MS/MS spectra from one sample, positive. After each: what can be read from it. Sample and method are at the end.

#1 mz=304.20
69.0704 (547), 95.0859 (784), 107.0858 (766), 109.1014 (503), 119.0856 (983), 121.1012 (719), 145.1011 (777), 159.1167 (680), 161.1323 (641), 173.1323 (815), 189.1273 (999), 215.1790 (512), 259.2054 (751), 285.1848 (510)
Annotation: Fragments with one fitting formula: 173.1323 C13H17+, 161.1323 C12H17+, 159.1167 C12H15+, 145.1011 C11H13+, 119.0856 C9H11+, 109.1014 C8H13+, 107.0858 C8H11+, 95.0859 C7H11+, 69.0704 C5H9+. No confident formula. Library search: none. Eluted at 4.9 min.

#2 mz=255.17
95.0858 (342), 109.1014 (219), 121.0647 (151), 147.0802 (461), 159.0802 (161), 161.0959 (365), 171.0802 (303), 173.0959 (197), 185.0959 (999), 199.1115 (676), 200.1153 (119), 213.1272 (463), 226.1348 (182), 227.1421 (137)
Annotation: Fragments with one fitting formula: 147.0802 C10H11O+, 121.0647 C8H9O+, 109.1014 C8H13+, 95.0858 C7H11+. No confident formula. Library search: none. Eluted at 5.0 min.

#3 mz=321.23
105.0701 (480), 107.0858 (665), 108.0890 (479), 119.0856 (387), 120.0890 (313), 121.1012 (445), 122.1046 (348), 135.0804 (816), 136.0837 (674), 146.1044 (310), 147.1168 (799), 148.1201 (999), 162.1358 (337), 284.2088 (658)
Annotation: Fragments with one fitting formula: 147.1168 C11H15+, 119.0856 C9H11+, 107.0858 C8H11+, 105.0701 C8H9+. No confident formula. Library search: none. Eluted at 4.6 min.

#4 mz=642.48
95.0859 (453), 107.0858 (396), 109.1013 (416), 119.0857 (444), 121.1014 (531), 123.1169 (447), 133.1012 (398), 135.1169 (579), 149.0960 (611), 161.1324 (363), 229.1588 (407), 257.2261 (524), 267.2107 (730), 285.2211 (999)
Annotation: Ion formula C40H65O6+; adduct and structure open. The selected precursor is its M+1 isotope peak. Confidence 0.91. Eluted at 4.7 min.

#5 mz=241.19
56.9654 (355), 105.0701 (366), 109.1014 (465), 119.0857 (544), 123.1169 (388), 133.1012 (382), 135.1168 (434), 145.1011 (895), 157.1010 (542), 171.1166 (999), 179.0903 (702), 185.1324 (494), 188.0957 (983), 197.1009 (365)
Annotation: Fragments with one fitting formula: 123.1169 C9H15+, 109.1014 C8H13+. No confident formula. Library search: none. Eluted at 4.9 min.

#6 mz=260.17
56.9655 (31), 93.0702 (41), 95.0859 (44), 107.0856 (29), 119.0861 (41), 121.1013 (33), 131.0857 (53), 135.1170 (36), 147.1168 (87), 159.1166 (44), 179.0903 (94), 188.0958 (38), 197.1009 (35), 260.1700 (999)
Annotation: Fragments with one fitting formula: 95.0859 C7H11+. No confident formula. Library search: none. Eluted at 4.6 min.

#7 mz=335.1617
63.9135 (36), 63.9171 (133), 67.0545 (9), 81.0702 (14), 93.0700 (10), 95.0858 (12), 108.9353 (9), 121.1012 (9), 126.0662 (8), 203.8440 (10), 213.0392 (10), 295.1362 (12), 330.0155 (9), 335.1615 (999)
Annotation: Fragments with one fitting formula: 126.0662 C5H8N3O+, 95.0858 C7H11+, 93.0700 C7H9+, 81.0702 C6H9+, 67.0545 C5H7+. No confident formula. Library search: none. Eluted at 5.0 min.

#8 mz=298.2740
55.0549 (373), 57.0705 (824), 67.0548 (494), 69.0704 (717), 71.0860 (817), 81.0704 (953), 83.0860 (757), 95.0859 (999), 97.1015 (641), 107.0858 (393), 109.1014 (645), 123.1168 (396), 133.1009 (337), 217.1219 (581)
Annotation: Fragments with one fitting formula: 123.1168 C9H15+, 109.1014 C8H13+, 97.1015 C7H13+, 95.0859 C7H11+, 83.0860 C6H11+, 81.0704 C6H9+, 71.0860 C5H11+, 69.0704 C5H9+, 67.0548 C5H7+. No confident formula. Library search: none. Eluted at 4.8 min.

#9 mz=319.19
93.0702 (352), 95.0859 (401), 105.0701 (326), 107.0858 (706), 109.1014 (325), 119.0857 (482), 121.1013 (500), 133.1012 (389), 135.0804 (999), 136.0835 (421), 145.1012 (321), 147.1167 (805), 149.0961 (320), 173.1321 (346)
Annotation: Fragments with one fitting formula: 173.1321 C13H17+, 149.0961 C10H13O+, 147.1167 C11H15+, 145.1012 C11H13+, 135.0804 C9H11O+, 119.0857 C9H11+, 109.1014 C8H13+, 107.0858 C8H11+, 105.0701 C8H9+, 95.0859 C7H11+, 93.0702 C7H9+. No confident formula. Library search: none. Eluted at 4.8 min.

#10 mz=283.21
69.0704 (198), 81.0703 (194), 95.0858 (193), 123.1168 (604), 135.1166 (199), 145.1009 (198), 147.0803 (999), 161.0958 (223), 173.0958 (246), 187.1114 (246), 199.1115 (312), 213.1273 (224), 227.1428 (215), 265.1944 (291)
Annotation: Fragments with one fitting formula: 123.1168 C9H15+, 95.0858 C7H11+, 81.0703 C6H9+, 69.0704 C5H9+. No confident formula. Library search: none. Eluted at 5.0 min.

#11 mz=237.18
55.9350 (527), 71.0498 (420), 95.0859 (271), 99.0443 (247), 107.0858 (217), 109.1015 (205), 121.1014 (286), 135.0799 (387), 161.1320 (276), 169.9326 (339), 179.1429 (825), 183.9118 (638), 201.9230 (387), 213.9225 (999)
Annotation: No confident formula. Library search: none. Eluted at 4.6 min.

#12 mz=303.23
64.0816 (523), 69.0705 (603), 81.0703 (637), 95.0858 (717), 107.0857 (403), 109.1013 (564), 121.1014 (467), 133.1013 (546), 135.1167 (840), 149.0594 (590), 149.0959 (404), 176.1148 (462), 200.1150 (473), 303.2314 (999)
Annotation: Fragments with one fitting formula: 149.0959 C10H13O+, 109.1013 C8H13+, 107.0857 C8H11+, 95.0858 C7H11+, 81.0703 C6H9+, 69.0705 C5H9+. No confident formula. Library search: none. Eluted at 4.7 min.

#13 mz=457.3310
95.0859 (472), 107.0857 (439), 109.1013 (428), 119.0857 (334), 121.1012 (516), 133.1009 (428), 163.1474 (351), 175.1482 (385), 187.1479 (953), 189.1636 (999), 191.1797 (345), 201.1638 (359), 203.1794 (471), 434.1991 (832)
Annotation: Fragments with one fitting formula: 119.0857 C9H11+, 109.1013 C8H13+, 107.0857 C8H11+, 95.0859 C7H11+. No confident formula. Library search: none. Eluted at 5.0 min.

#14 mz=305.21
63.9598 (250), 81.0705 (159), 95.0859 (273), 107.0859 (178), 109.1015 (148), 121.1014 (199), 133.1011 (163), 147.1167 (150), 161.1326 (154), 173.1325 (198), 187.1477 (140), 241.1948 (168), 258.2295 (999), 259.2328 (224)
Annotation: Fragments with one fitting formula: 173.1325 C13H17+, 161.1326 C12H17+, 147.1167 C11H15+, 109.1015 C8H13+, 107.0859 C8H11+, 95.0859 C7H11+, 81.0705 C6H9+. No confident formula. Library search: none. Eluted at 4.9 min.

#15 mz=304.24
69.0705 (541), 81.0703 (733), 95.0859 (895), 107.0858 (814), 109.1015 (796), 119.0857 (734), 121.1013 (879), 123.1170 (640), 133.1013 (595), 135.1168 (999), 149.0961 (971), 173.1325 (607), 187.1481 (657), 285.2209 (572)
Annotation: Fragments with one fitting formula: 173.1325 C13H17+, 149.0961 C10H13O+, 123.1170 C9H15+, 119.0857 C9H11+, 109.1015 C8H13+, 107.0858 C8H11+, 95.0859 C7H11+, 81.0703 C6H9+, 69.0705 C5H9+. No confident formula. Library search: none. Eluted at 4.7 min.

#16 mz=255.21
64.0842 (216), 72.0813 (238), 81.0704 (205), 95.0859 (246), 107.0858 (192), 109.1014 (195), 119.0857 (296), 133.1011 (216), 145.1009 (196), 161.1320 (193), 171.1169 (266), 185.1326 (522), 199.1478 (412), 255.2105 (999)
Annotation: Fragments with one fitting formula: 171.1169 C13H15+, 145.1009 C11H13+, 119.0857 C9H11+, 109.1014 C8H13+, 107.0858 C8H11+, 95.0859 C7H11+, 81.0704 C6H9+. No confident formula. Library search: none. Eluted at 5.0 min.

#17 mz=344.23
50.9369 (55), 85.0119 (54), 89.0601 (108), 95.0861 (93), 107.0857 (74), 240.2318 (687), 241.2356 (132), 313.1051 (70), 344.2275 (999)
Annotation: Ion formula probably C22H31O3+. The selected precursor is its M+1 isotope peak. Eluted at 4.6 min.

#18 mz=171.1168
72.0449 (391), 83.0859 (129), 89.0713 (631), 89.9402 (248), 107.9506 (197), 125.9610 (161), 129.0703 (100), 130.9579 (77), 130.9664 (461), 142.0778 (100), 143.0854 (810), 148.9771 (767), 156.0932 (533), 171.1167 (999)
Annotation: Fragments with one fitting formula: 143.0854 C11H11+, 129.0703 C10H9+, 83.0859 C6H11+. No confident formula. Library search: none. Eluted at 4.6 min.

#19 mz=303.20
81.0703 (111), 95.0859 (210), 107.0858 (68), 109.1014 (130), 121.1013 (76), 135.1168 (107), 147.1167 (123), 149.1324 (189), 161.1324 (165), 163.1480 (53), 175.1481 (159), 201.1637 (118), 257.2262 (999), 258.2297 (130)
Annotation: Fragments with one fitting formula: 109.1014 C8H13+, 95.0859 C7H11+, 81.0703 C6H9+. No confident formula. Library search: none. Eluted at 4.9 min.

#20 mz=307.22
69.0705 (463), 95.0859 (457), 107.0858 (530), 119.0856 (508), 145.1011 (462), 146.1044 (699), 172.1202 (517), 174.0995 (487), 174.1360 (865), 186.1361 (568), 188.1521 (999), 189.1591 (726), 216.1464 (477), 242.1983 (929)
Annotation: Fragments with one fitting formula: 145.1011 C11H13+, 119.0856 C9H11+, 107.0858 C8H11+, 95.0859 C7H11+, 69.0705 C5H9+. No confident formula. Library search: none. Eluted at 4.7 min.

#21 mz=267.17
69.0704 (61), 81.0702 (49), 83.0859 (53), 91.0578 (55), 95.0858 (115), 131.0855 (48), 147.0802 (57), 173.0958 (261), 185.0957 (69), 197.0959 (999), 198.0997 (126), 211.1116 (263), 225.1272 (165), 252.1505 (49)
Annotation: Fragments with one fitting formula: 147.0802 C10H11O+, 95.0858 C7H11+, 83.0859 C6H11+, 69.0704 C5H9+. No confident formula. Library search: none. Eluted at 5.0 min.

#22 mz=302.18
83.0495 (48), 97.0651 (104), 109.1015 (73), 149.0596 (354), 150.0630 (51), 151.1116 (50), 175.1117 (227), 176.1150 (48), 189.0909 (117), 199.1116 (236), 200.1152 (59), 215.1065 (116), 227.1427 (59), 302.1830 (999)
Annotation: Fragments with one fitting formula: 151.1116 C10H15O+, 109.1015 C8H13+, 97.0651 C6H9O+, 83.0495 C5H7O+. No confident formula. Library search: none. Eluted at 4.7 min.

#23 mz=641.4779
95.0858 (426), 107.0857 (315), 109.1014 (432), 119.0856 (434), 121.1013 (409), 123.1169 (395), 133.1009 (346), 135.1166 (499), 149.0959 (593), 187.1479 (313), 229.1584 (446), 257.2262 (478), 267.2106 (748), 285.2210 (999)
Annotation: Fragments with one fitting formula: 149.0959 C10H13O+, 123.1169 C9H15+, 119.0856 C9H11+, 109.1014 C8H13+, 107.0857 C8H11+, 95.0858 C7H11+. No confident formula. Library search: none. Eluted at 4.7 min.

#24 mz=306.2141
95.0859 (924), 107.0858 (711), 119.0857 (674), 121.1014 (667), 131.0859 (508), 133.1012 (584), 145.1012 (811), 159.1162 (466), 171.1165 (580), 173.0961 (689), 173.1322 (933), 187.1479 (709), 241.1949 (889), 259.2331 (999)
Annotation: Fragments with one fitting formula: 107.0858 C8H11+, 95.0859 C7H11+. No confident formula. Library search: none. Eluted at 4.9 min.

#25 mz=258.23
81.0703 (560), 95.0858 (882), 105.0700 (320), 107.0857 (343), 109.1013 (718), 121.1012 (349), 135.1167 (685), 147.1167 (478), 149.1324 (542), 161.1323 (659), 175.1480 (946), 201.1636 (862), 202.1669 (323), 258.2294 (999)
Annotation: Ion formula C19H29+; adduct and structure open. The selected precursor is its M+1 isotope peak. Confidence 0.94. Eluted at 5.0 min.

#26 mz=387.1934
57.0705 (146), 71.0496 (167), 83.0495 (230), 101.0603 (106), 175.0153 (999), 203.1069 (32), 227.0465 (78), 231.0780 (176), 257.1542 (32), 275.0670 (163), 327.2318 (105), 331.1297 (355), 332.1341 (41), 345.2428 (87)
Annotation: Fragments with one fitting formula: 101.0603 C5H9O2+, 83.0495 C5H7O+, 71.0496 C4H7O+. No confident formula. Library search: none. Eluted at 4.8 min.

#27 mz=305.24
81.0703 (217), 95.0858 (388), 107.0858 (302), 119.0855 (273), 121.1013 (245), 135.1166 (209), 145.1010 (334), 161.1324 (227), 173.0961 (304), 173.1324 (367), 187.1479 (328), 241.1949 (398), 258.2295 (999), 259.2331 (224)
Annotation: Fragments with one fitting formula: 95.0858 C7H11+, 81.0703 C6H9+. No confident formula. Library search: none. Eluted at 4.9 min.

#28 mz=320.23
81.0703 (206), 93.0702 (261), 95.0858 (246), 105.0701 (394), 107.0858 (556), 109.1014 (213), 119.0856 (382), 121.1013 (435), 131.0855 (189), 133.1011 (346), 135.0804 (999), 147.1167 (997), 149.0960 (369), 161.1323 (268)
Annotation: Ion formula probably C20H31O3+. The selected precursor is its M+1 isotope peak. Confidence 0.76. Eluted at 4.8 min.

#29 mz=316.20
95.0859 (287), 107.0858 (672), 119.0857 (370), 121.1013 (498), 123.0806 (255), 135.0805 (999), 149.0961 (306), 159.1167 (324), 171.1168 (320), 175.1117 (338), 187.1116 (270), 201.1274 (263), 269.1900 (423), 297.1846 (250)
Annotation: Fragments with one fitting formula: 171.1168 C13H15+, 159.1167 C12H15+, 149.0961 C10H13O+, 135.0805 C9H11O+, 123.0806 C8H11O+, 119.0857 C9H11+, 107.0858 C8H11+, 95.0859 C7H11+. No confident formula. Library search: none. Eluted at 4.7 min.

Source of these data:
Source: Euphorbiaceae
Mass spectrometer: Q-Exactive Plus
Preparation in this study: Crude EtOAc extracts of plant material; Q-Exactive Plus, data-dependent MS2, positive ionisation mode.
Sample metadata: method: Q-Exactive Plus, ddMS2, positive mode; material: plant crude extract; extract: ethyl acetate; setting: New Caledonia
Data set: New Caledonian Euphorbiaceae part1
MassIVE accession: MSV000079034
